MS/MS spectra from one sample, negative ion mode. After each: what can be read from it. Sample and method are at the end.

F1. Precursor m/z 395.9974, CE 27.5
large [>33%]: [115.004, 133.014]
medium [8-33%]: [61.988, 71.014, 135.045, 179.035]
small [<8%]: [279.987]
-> Fragments with one fitting formula: 115.004 C4H3O4-, 71.014 C3H3O2-. Formula candidates: C11H11NO13P- (score 0.43, explains 90%).

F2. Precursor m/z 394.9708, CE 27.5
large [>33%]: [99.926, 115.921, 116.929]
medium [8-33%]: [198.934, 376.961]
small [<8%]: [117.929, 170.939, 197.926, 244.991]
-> Reads as inorganic or metal-containing ion. Estimated probability 0.80.

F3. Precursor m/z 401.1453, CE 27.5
large [>33%]: [59.014 [C2H3O2-], 179.071 [C10H11O3-]]
medium [8-33%]: [146.037 [C9H6O2-•], 164.048 [C9H8O3-•]]
small [<8%]: [85.029 [C4H5O2-], 161.061 [C10H9O2-]]
-> Tentatively coniferin, COc1cc(C=CCO)ccc1OC1OC(CO)C(O)C(O)C1O or a related isomer (C16H22O8, [M+CH3COO]-). Class: Organooxygen compounds. Estimated probability 0.65.
Chance of each structure for C16H22O8 [M+CH3COO]-: coniferin, COc1cc(C=CCO)ccc1OC1OC(CO)C(O)C(O)C1O, p=0.65; COc1ccc(C=CCO)cc1OC1OC(CO)C(O)C(O)C1O, p=0.03; something else, p=0.32

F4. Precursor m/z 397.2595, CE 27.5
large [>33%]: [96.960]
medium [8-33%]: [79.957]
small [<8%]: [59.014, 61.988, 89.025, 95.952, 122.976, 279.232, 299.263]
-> Best ion formula, uncertain: C22H37O6-. Some main peaks are unassigned, so the spectrum may be mixed.

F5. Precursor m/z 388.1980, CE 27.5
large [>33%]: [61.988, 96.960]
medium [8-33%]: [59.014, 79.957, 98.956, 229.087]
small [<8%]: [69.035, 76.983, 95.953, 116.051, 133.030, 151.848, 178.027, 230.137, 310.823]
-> Fragments with one fitting formula: 116.051 C8H6N-, 69.035 C4H5O-, 59.014 C2H3O2-.

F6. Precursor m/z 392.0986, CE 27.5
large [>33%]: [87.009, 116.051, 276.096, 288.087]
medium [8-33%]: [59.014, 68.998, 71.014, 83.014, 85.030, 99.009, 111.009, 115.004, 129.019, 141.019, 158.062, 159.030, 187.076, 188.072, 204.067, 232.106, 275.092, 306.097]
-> Fragments with one fitting formula: 129.019 C5H5O4-, 116.051 C8H6N-, 115.004 C4H3O4-, 111.009 C5H3O3-, 99.009 C4H3O3-, 87.009 C3H3O3-, 85.030 C4H5O2-, 83.014 C4H3O2-, 71.014 C3H3O2-, 59.014 C2H3O2-.

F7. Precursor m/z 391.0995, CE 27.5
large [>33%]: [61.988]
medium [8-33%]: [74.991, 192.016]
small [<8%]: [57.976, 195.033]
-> Formula candidates: C15H23N2O6S2- (score 0.08, explains 96%).

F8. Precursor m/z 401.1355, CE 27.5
large [>33%]: [96.960, 401.135 [precursor]]
medium [8-33%]: [255.078 [C14H11N2O3- (loss of C6H10O4)], 267.041, 309.088 [C17H13N2O4- (loss of C3H8O3)], 369.109 [C19H17N2O6- (loss of CH4O)]]
small [<8%]: [59.014 [C2H3O2-], 71.014 [C3H3O2-], 212.074, 226.038, 239.046 [C13H7N2O3- (loss of C7H14O4)], 240.050, 241.061, 267.077 [C15H11N2O3- (loss of C5H10O4)], 281.093 [C16H13N2O3- (loss of C4H8O4)], 282.065, 283.072 [C15H11N2O4- (loss of C5H10O3)], 294.061, 295.072, 315.099 [C16H15N2O5- (loss of C4H6O2)], 337.083 [C18H13N2O5- (loss of C2H8O2)], 370.114]
-> Ion C20H21N2O7-, likely [M-H]- of C20H22N2O7; structure open. Estimated probability 0.85.

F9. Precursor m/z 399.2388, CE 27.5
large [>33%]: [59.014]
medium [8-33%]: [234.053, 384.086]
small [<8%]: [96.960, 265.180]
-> Fragments with one fitting formula: 59.014 C2H3O2-. Formula candidates: C21H35O7- (score 0.36, explains 40%).

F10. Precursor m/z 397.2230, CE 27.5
large [>33%]: [59.014 [C2H3O2-]]
small [<8%]: [96.960, 305.212]
-> Ion C21H33O7-, likely [M-H]- of C21H34O7; structure open. Estimated probability 0.86.

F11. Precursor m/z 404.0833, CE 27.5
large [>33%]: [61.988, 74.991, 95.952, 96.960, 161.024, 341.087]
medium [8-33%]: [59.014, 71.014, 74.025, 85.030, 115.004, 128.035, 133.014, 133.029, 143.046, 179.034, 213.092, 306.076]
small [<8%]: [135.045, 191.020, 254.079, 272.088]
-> Fragments with one fitting formula: 143.046 C5H7N2O3-, 128.035 C5H6NO3-, 115.004 C4H3O4-, 85.030 C4H5O2-, 74.025 C2H4NO2-, 71.014 C3H3O2-, 59.014 C2H3O2-.

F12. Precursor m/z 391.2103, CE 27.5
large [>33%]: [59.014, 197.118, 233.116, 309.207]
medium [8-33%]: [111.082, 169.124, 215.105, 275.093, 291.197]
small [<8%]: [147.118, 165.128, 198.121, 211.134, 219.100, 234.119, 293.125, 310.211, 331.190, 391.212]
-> Fragments with one fitting formula: 169.124 C10H17O2-, 165.128 C11H17O-, 111.082 C7H11O-, 59.014 C2H3O2-.

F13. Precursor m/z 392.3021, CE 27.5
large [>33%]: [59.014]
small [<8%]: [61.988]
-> Fragments with one fitting formula: 59.014 C2H3O2-. Formula candidates: C20H42NO6- (score 0.88, explains 55%).

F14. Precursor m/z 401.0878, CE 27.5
large [>33%]: [121.030 [C7H5O2-]]
medium [8-33%]: [313.072 [C17H13O6- (loss of C3H4O3)], 357.061, 401.088 [precursor]]
small [<8%]: [122.033, 181.066 [C13H9O-], 225.056 [C14H9O3- (loss of C6H8O6)]]
-> Best ion formula, uncertain: C20H17O9-. Estimated probability 0.66.
Chance of each structure for C20H18O9 [M-H]-: O=C(O)c1ccc(C(=O)OCCOC(=O)c2ccc(C(=O)OCCO)cc2)cc1, p=0.34; O=C(O)c1ccc(C(=O)OCCOCCOC(=O)c2ccc(C(=O)O)cc2)cc1, p=0.08; something else, p=0.58

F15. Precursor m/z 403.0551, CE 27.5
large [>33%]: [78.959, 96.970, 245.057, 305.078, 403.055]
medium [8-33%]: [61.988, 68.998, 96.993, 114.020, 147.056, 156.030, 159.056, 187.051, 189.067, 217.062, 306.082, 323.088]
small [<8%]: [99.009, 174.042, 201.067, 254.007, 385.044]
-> Mass differences fit H3PO4 to 305.078. Formula candidates: C14H16N2O10P- (score 0.90, explains 83%). If C14H16N2O10P-: fragments: 385.044 C14H14N2O9P-, 305.078 C14H13N2O6-, 254.007 C6H9NO8P-, 245.057 C12H9N2O4-, 217.062 C11H9N2O3-, 201.067 C11H9N2O2-, 189.067 C10H9N2O2-, 187.051 C10H7N2O2-, 174.042 C6H8NO5-, 159.056 C9H7N2O-, 156.030 C6H6NO4-, 147.056 C8H7N2O-, 114.020 C4H4NO3-, 99.009 C4H3O3-, 96.993 C4HO3-, 96.970 H2O4P-, 78.959 O3P-, 68.998 C3HO2-.

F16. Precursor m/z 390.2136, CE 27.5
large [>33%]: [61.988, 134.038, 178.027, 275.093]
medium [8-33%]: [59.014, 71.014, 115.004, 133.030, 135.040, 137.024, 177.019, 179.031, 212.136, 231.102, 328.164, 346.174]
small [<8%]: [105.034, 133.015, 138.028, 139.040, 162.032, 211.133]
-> Fragments with one fitting formula: 137.024 C7H5O3-, 115.004 C4H3O4-, 71.014 C3H3O2-, 59.014 C2H3O2-.

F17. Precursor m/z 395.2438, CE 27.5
large [>33%]: [277.217 [C18H29O2- (loss of C4H6O4)]]
medium [8-33%]: [278.221]
-> Best ion formula, uncertain: C22H35O6-. Estimated probability 0.78.

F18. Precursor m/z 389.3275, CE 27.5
large [>33%]: [59.014 [C2H3O2-]]
medium [8-33%]: [69.971]
-> Best ion formula, uncertain: C22H45O5-. Estimated probability 0.74.

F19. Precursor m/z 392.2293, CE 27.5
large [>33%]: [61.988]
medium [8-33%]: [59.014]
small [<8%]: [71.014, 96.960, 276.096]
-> Formula candidates: C18H34NO8- (score 0.78, explains 66%). If C18H34NO8-: fragments: 71.014 C3H3O2-, 59.014 C2H3O2-.

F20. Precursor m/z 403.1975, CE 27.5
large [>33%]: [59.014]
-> Fragments with one fitting formula: 59.014 C2H3O2-. Formula candidates: C19H31O9- (score 0.85, explains 68%).

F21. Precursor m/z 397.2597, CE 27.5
large [>33%]: [305.212 [C19H29O3- (loss of C3H8O3)]]
medium [8-33%]: [306.216, 323.223 [C19H31O4- (loss of C3H6O2)]]
small [<8%]: [261.221]
-> Best ion formula, uncertain: C22H37O6-. Estimated probability 0.86.

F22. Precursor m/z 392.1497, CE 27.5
large [>33%]: [128.035 [C5H6NO3-], 143.046 [C5H7N2O3-], 254.078 [C10H12N3O5- (loss of C5H14O2S)], 272.089 [C10H14N3O6- (loss of C5H12OS)], 392.150 [precursor]]
medium [8-33%]: [58.030 [C2H4NO-], 74.025 [C2H4NO2-], 86.025 [C3H4NO2-], 96.960 [HO4S-], 99.056 [C4H7N2O-], 116.928, 119.054 [C5H11OS-], 146.046 [C5H8NO4-], 179.046 [C8H7N2O3-], 210.088 [C9H12N3O3- (loss of C6H14O4S)], 374.140 [C15H24N3O6S- (loss of H2O)]]
small [<8%]: [82.030 [C4H4NO-], 87.056 [C3H7N2O-], 127.051 [C5H7N2O2-], 135.057 [C7H7N2O-], 153.067 [C7H9N2O2-], 167.083 [C8H11N2O2-]]
-> Tentatively NC(CCC(=O)NC(CSCCCCCO)C(=O)NCC(=O)O)C(=O)O or a related isomer (C15H27N3O7S, [M-H]-). Estimated probability 0.52.

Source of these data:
Study organism: Raphanus sativus
Acquired on: Q Exactive
Study: Reference metabolome of Raphanus sativus, several tissues, redundant spectra removed
